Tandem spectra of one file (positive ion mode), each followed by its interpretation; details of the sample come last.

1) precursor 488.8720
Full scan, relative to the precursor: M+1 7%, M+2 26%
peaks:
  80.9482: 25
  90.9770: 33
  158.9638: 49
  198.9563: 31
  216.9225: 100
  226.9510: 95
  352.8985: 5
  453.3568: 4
Likely inorganic or metal-containing ion. It comes off at 1271 s. CE 25.

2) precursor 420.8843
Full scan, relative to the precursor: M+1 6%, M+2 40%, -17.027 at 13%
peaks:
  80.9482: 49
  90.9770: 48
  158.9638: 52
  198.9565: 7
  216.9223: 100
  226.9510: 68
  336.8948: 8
Likely inorganic or metal-containing ion. It comes off at 1271 s. CE 25.

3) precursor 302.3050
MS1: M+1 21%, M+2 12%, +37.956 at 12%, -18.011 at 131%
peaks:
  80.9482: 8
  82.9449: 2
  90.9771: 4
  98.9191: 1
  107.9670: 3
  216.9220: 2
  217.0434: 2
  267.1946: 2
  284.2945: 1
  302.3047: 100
Tentative composition C18H40NO2+. The call may need more than this one scan. It comes off at 1259 s. CE 25.

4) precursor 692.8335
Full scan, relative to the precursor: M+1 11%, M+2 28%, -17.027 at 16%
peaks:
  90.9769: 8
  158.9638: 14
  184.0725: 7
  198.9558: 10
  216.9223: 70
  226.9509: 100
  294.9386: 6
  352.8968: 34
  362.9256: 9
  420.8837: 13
Likely inorganic or metal-containing ion. It comes off at 1272 s. CE 25.

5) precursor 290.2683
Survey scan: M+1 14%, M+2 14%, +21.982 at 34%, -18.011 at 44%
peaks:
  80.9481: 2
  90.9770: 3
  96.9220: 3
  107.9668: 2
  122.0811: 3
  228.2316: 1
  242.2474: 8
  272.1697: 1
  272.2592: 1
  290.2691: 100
Tentative composition C16H36NO3+. It comes off at 1254 s. CE 25.

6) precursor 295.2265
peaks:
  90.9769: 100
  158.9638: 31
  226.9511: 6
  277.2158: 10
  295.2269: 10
Likely formula C18H30O3 ([M+H]+, ion C18H31O3+). Much of the strong signal is not assigned to this ion. The spectrum may be mixed. It comes off at 1269 s. CE 25.

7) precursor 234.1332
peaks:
  80.9482: 13
  98.9191: 8
  107.9670: 22
  111.0442: 6  # C6H7O2+
  155.0701: 10  # C8H11O3+ loss of C2H9NO2
  173.0805: 28  # C8H13O4+ loss of C2H7NO
  199.0959: 6  # C10H15O4+ loss of H2O + NH3
  217.1066: 100  # C10H17O5+ loss of NH3
Likely Lactone G (AA-DEG), O=C1CCCCC(=O)OCCOCCO1 (C10H16O5, [M+NH4]+). The spectrum may be mixed. It comes off at 1252 s. CE 25.
Structure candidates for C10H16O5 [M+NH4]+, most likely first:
- Lactone G (AA-DEG), O=C1CCCCC(=O)OCCOCCO1 (0.82)
- other (0.18)

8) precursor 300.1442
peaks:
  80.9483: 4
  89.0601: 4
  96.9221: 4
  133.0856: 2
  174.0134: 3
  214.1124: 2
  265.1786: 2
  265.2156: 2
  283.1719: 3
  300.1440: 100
Tentative composition C14H22NO6+. The call may need more than this one scan. The spectrum may be mixed. It comes off at 1266 s. CE 25.

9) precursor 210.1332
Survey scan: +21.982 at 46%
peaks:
  82.9452: 5
  88.0761: 6  # C4H10NO+
  105.9631: 3
  106.0864: 54  # C4H12NO2+
  118.0864: 11  # C5H12NO2+ loss of C3H8O3
  149.0225: 3
  150.0265: 8
  192.1014: 3
  192.1218: 5
  210.1324: 100  # C8H20NO5+ (precursor)
Tentatively bis-tris, OCCN(CCO)C(CO)(CO)CO (C8H19NO5, [M+H]+). Likely class: Organonitrogen compounds. It comes off at 1264 s. CE 25.
Structure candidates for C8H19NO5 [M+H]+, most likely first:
- bis-tris, OCCN(CCO)C(CO)(CO)CO (0.67)
- OCCN(CCO)CC(O)C(O)CO (in silico) (0.03)
- other (0.30)

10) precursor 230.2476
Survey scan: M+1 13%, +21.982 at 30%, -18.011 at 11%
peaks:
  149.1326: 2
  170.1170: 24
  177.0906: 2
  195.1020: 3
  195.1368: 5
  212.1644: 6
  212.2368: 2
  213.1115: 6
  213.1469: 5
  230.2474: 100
Tentative composition C14H32NO+. The call may need more than this one scan. It comes off at 1251 s. CE 25.

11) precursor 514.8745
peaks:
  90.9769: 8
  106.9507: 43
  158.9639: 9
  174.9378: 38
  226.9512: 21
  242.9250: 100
Likely inorganic or metal-containing ion. It comes off at 1274 s. CE 25.

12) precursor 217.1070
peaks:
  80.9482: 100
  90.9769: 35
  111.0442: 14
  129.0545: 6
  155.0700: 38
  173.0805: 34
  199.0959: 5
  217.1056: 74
Low-mass fragments fit 155.0700 C8H11O3+, 129.0545 C6H9O3+, 111.0442 C6H7O2+. No formula scored well. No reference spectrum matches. The spectrum may be mixed. It comes off at 1271 s. CE 25.

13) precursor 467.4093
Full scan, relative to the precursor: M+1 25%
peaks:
  81.0703: 16  # C6H9+
  83.0858: 12  # C6H11+
  85.1016: 17  # C6H13+
  95.0858: 33  # C7H11+
  109.1014: 29  # C8H13+
  123.1170: 9  # C9H15+
  155.1426: 10  # C10H19O+
  183.1739: 12  # C12H23O+
  211.2049: 8  # C14H27O+
  467.4116: 100  # C29H55O4+ (precursor)
Tentative composition C29H55O4+. May be an in-source fragment. It comes off at 1251 s. CE 25.

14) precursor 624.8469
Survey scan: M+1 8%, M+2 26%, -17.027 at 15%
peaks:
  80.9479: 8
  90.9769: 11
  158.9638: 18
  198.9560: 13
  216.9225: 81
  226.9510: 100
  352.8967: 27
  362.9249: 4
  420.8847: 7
Likely inorganic or metal-containing ion. It comes off at 1271 s. CE 25.

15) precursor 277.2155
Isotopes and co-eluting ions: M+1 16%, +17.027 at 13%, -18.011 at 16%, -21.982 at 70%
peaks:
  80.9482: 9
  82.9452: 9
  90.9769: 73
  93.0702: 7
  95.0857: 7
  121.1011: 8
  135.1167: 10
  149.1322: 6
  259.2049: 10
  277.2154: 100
Composition C18H29O2+; not identified further. It comes off at 1255 s. CE 25.

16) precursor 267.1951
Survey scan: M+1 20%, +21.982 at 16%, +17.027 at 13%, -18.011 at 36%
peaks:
  80.9482: 38
  81.0701: 17  # C6H9+
  82.9451: 17
  90.9770: 47
  95.0858: 28  # C7H11+
  109.1011: 16  # C8H13+
  121.1009: 12  # C9H13+
  239.1996: 12
  249.1843: 41  # C16H25O2+ loss of H2O
  267.1953: 100  # C16H27O3+ (precursor)
Composition C16H27O3+; not identified further. It comes off at 1254 s. CE 25.

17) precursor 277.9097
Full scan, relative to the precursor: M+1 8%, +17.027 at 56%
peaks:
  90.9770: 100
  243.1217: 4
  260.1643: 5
Likely inorganic or metal-containing ion. It comes off at 1260 s. CE 25.

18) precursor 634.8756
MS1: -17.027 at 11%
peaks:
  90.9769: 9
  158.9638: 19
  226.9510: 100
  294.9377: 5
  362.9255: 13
Likely inorganic or metal-containing ion. It comes off at 1271 s. CE 25.

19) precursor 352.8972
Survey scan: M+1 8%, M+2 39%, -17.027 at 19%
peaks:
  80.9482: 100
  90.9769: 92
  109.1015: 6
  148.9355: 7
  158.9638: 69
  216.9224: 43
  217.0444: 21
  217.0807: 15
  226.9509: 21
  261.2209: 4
Likely inorganic or metal-containing ion. It comes off at 1268 s. CE 25.

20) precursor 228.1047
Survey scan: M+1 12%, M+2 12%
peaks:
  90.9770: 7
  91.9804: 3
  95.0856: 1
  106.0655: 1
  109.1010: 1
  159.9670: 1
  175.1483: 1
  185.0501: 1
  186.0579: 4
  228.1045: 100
Neutral losses: C3H6 to 186.0579. Low-mass fragments fit 109.1010 C8H13+, 106.0655 C7H8N+, 95.0856 C7H11+. No formula scored well. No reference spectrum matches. It comes off at 1269 s. CE 25.

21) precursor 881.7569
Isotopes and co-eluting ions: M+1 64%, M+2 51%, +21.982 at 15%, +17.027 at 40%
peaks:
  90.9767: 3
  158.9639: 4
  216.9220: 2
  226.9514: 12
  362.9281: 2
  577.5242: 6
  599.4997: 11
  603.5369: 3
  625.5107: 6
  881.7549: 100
Composition C55H102NaO6+; not identified further. It comes off at 1273 s. CE 25.

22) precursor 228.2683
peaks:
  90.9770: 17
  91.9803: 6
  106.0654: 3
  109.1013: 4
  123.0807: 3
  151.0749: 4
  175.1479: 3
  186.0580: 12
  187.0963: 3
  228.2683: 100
Tentative composition C15H34N+. The call may need more than this one scan. The spectrum may be mixed. It comes off at 1267 s. CE 25.

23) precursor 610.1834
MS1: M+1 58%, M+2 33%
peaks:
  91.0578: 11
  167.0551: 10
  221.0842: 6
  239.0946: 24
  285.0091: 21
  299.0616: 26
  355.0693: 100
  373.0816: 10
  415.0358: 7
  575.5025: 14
Likely siloxane background ion. It comes off at 1267 s. CE 25.

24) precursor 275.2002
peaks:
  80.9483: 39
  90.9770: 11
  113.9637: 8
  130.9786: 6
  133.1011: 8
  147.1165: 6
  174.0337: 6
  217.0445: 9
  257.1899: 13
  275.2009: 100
Composition C18H27O2+; not identified further. The spectrum may be mixed. It comes off at 1260 s. CE 25.

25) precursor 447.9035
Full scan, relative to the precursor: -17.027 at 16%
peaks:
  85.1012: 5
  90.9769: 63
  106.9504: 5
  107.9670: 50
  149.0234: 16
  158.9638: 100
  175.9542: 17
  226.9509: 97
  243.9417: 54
Likely inorganic or metal-containing ion. It comes off at 1269 s. CE 25.

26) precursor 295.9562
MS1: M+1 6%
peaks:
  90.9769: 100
Likely inorganic or metal-containing ion. It comes off at 1274 s. CE 25.

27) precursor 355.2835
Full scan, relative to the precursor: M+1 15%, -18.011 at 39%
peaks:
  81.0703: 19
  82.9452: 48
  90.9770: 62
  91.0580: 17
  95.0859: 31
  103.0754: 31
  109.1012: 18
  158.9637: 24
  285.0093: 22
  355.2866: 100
Tentative composition C21H39O4+. It comes off at 1267 s. CE 25.

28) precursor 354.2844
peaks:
  80.9481: 12
  82.9453: 9
  87.0444: 7  # C4H7O2+
  90.9769: 22
  103.0755: 100  # C5H11O2+
  163.1325: 5  # C8H19O3+
  175.1326: 6  # C9H19O3+
  218.9191: 4
  285.0094: 5
Tentative composition C17H40NO6+. It comes off at 1257 s. CE 25.
Structure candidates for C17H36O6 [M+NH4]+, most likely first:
- CCCCOCCOCCOCOCCOCCOCCCC (0.33)
- other (0.67)

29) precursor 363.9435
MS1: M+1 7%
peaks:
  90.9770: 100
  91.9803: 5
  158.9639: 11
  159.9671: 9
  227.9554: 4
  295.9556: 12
Likely inorganic or metal-containing ion. It comes off at 1273 s. CE 25.

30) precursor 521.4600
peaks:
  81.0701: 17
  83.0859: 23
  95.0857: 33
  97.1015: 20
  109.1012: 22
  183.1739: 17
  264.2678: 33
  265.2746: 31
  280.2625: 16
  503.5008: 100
Low-mass fragments fit 109.1012 C8H13+, 97.1015 C7H13+, 95.0857 C7H11+, 83.0859 C6H11+, 81.0701 C6H9+. No formula scored well. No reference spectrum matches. The spectrum may be mixed. It comes off at 1257 s. CE 25.

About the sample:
Organism or sample type: Homo sapiens
MS platform: ABI Sciex 6600 TripleTOF
Study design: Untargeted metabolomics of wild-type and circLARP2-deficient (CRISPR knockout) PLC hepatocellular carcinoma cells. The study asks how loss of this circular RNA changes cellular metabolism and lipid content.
Sample metadata: strain: PLC/PRF/5 (PLC) hepatocellular carcinoma cell line; genotype: wild type; material: Cultured cells; chromatography: HILIC; ACQUITY UPLC BEH Amide (100 x 2.1mm,1.7um)
Project: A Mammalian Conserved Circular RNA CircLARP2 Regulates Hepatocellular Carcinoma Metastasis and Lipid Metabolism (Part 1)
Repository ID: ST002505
